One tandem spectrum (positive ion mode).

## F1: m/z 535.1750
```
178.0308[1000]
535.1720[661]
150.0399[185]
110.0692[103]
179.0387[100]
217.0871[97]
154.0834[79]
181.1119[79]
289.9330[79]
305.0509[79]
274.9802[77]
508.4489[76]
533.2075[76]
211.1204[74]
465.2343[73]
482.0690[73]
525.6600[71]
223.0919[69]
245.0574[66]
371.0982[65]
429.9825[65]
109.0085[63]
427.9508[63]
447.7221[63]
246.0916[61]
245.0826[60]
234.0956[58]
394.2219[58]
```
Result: Composition C25H31N2O9S+; not identified further. This scan alone may not settle the call. Retention time: 132 s.

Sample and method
Species: Homo sapiens
Mass spectrometer: maXis 4G
Preparation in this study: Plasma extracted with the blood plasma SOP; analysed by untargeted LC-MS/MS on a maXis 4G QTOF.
Clinical group: healthy
Material: blood plasma
Project: Nobel twin study blood plasma
Repository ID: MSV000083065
